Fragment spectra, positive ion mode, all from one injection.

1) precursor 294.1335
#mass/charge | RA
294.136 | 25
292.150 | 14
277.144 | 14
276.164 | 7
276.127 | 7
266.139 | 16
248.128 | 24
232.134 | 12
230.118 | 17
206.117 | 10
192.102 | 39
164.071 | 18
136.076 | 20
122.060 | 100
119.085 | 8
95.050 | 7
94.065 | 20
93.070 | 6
By mass alone: 136.076 C8H10NO+, 122.060 C7H8NO+, 119.085 C9H11+, 95.050 C6H7O+, 94.065 C6H8N+, 93.070 C7H9+. RT 394 s.

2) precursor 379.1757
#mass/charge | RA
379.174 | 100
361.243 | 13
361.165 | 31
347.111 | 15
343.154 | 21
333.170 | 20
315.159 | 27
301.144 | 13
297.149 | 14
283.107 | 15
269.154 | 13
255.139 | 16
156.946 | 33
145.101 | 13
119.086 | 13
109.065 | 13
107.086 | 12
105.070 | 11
By mass alone: 145.101 C11H13+, 119.086 C9H11+, 109.065 C7H9O+, 107.086 C8H11+, 105.070 C8H9+. RT 382 s.

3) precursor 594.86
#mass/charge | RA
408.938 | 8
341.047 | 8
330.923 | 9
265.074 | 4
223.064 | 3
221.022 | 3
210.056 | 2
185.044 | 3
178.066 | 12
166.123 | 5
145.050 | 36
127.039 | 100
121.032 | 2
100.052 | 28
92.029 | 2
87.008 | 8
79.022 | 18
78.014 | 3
By mass alone: 127.039 C6H7O3+, 87.008 C3H3O3+. RT 391 s.

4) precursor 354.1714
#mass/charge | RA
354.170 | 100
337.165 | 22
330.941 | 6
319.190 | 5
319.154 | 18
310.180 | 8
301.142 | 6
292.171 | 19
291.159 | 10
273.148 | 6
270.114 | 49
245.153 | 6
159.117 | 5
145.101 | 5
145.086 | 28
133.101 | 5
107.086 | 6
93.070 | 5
By mass alone: 159.117 C12H15+, 145.101 C11H13+, 133.101 C10H13+, 107.086 C8H11+, 93.070 C7H9+. RT 414 s.

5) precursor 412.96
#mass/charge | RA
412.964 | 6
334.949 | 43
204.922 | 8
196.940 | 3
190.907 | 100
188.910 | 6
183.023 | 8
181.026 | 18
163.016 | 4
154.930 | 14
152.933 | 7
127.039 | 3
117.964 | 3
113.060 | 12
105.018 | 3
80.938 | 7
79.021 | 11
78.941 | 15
Likely inorganic or metal-containing ion. Estimated probability 0.80. RT 410 s.

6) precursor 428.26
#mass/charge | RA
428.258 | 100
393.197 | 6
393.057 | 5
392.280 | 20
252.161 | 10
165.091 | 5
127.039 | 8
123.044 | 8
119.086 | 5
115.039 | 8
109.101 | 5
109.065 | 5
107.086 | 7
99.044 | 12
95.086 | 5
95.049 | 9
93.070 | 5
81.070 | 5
By mass alone: 127.039 C6H7O3+, 123.044 C7H7O2+, 119.086 C9H11+, 115.039 C5H7O3+, 109.101 C8H13+, 109.065 C7H9O+, 107.086 C8H11+, 99.044 C5H7O2+, 95.086 C7H11+, 95.049 C6H7O+, 93.070 C7H9+, 81.070 C6H9+. RT 417 s.

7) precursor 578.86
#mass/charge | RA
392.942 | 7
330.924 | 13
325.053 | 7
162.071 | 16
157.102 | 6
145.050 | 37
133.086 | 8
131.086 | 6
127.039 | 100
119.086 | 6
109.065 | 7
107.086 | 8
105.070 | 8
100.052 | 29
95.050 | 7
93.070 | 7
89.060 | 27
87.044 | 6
By mass alone: 157.102 C12H13+, 133.086 C6H13O3+, 131.086 C10H11+, 127.039 C6H7O3+, 119.086 C9H11+, 109.065 C7H9O+, 107.086 C8H11+, 105.070 C8H9+, 95.050 C6H7O+, 93.070 C7H9+, 89.060 C4H9O2+, 87.044 C4H7O2+. RT 386 s.

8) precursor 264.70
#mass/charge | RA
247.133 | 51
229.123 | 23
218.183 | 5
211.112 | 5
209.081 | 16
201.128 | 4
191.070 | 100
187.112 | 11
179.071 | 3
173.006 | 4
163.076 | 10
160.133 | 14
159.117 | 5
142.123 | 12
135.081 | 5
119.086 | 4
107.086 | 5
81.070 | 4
No confident match or formula. RT 405 s.

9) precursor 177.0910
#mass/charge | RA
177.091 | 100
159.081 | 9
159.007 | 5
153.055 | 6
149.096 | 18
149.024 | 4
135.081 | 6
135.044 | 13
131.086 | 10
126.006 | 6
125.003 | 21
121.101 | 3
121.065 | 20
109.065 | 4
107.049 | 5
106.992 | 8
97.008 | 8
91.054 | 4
By mass alone: 149.096 C10H13O+, 135.081 C9H11O+, 131.086 C10H11+, 121.101 C9H13+, 121.065 C8H9O+, 109.065 C7H9O+, 107.049 C7H7O+, 91.054 C7H7+. RT 422 s.

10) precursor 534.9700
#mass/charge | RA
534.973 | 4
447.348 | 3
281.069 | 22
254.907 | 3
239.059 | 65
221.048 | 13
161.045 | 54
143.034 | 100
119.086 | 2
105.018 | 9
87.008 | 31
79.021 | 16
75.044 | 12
By mass alone: 105.018 C3H5O4+, 87.008 C3H3O3+, 75.044 C3H7O2+. RT 408 s.

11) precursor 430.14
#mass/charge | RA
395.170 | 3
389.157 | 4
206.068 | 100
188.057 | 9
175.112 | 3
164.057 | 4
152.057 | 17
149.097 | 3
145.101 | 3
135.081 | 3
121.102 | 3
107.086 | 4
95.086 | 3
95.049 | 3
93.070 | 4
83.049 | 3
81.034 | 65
By mass alone: 81.034 C5H5O+. RT 389 s.

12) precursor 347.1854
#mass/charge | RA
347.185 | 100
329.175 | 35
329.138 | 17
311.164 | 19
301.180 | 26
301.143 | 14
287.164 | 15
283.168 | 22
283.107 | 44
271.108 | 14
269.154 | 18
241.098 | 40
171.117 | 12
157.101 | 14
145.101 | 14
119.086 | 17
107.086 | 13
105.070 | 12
By mass alone: 171.117 C13H15+, 157.101 C12H13+, 145.101 C11H13+, 119.086 C9H11+, 107.086 C8H11+, 105.070 C8H9+. RT 412 s.

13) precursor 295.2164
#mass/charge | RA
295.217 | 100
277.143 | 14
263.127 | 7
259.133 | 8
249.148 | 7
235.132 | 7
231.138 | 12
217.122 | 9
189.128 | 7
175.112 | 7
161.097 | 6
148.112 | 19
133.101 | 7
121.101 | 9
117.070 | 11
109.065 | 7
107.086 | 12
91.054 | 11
Possibly a dimer of the ion at 148.112. By mass alone: 148.112 C10H14N+, 133.101 C10H13+, 121.101 C9H13+, 117.070 C9H9+, 107.086 C8H11+, 91.054 C7H7+. RT 405 s.

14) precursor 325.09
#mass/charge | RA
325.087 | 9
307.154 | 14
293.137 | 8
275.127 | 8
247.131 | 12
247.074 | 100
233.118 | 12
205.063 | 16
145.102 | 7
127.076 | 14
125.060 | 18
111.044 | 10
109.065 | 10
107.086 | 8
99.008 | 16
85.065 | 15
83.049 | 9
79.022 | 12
By mass alone: 145.102 C11H13+, 127.076 C7H11O2+, 125.060 C7H9O2+, 111.044 C6H7O2+, 109.065 C7H9O+, 107.086 C8H11+, 99.008 C4H3O3+, 85.065 C5H9O+, 83.049 C5H7O+. RT 396 s.

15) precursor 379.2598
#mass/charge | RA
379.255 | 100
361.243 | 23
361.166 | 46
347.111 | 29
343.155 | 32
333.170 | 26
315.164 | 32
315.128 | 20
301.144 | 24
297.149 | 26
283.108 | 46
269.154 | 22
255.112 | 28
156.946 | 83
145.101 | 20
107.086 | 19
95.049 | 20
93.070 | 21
By mass alone: 145.101 C11H13+, 107.086 C8H11+, 95.049 C6H7O+, 93.070 C7H9+. RT 382 s.

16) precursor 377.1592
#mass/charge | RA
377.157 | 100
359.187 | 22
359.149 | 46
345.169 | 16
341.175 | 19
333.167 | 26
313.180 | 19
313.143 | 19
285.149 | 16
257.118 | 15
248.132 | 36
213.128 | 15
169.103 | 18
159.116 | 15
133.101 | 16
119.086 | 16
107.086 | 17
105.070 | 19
By mass alone: 159.116 C12H15+, 133.101 C10H13+, 119.086 C9H11+, 107.086 C8H11+, 105.070 C8H9+. RT 413 s.

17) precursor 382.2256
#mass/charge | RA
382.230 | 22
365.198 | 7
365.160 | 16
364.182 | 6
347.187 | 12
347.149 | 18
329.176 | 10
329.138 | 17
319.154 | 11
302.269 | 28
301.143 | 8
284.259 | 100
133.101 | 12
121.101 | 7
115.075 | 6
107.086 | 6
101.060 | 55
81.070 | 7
Likely metal adduct ion. Estimated probability 0.51. RT 385 s.

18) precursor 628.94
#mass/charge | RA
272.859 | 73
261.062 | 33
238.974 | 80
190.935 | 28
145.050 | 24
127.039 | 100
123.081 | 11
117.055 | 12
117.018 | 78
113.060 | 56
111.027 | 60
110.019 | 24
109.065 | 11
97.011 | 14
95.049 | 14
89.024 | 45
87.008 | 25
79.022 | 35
By mass alone: 127.039 C6H7O3+, 123.081 C8H11O+, 117.055 C5H9O3+, 113.060 C6H9O2+, 95.049 C6H7O+, 89.024 C3H5O3+, 87.008 C3H3O3+. RT 388 s.

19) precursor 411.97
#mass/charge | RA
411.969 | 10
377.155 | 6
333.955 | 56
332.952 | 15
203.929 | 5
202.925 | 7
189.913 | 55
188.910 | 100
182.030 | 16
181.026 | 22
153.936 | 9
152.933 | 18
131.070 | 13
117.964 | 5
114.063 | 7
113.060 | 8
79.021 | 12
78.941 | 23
By mass alone: 131.070 C6H11O3+, 113.060 C6H9O2+. RT 410 s.

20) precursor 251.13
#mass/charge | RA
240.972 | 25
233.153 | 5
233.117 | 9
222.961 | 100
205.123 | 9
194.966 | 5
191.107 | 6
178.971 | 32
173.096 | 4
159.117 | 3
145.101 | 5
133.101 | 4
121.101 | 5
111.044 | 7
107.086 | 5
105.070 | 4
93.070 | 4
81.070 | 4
By mass alone: 107.086 C8H11+. RT 387 s.

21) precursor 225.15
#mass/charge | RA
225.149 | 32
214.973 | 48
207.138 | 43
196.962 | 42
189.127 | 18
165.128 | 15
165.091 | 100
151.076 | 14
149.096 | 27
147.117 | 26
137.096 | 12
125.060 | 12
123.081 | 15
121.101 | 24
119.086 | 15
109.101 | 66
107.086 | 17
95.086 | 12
By mass alone: 165.128 C11H17O+, 149.096 C10H13O+, 147.117 C11H15+, 137.096 C9H13O+, 125.060 C7H9O2+, 123.081 C8H11O+, 121.101 C9H13+, 119.086 C9H11+, 109.101 C8H13+, 107.086 C8H11+, 95.086 C7H11+. RT 426 s.

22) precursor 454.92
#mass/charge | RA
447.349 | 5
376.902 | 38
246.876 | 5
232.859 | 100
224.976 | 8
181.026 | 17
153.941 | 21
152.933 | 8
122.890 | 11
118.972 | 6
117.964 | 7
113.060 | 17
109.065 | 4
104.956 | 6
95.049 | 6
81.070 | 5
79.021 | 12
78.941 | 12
By mass alone: 113.060 C6H9O2+, 95.049 C6H7O+, 81.070 C6H9+. RT 419 s.

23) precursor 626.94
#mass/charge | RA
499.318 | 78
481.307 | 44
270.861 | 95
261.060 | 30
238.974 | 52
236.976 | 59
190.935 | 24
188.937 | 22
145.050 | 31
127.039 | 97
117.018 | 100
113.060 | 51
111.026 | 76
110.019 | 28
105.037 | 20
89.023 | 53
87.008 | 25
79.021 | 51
By mass alone: 127.039 C6H7O3+, 113.060 C6H9O2+, 89.023 C3H5O3+, 87.008 C3H3O3+. RT 388 s.

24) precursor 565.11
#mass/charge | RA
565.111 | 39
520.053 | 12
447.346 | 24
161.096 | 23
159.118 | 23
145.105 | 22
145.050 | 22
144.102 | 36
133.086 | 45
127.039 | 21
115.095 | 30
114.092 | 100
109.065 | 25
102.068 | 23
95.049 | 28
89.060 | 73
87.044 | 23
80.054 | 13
By mass alone: 159.118 C12H15+, 144.102 C7H14NO2+, 127.039 C6H7O3+, 114.092 C6H12NO+, 109.065 C7H9O+, 95.049 C6H7O+, 89.060 C4H9O2+, 87.044 C4H7O2+. RT 385 s.

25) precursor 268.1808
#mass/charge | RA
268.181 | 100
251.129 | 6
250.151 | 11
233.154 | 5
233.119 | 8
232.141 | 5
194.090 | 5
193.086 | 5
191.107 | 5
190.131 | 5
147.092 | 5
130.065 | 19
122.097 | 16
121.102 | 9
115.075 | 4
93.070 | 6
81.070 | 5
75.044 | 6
By mass alone: 147.092 C9H11N2+, 130.065 C9H8N+, 122.097 C8H12N+, 121.102 C9H13+, 93.070 C7H9+, 81.070 C6H9+, 75.044 C3H7O2+. RT 395 s.

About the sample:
Source given for the study: Pseudonitzschia
Acquired on: Q-Exactive
Preparation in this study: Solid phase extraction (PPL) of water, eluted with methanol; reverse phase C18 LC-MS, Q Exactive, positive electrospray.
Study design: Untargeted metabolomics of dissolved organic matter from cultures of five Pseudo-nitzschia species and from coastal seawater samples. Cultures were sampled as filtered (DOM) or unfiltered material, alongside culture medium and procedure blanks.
This injection: setting: coastal seawater site; material: coastal seawater dissolved organic matter; extract: unfiltered
Project: Pseudonitzschia Metabolomes
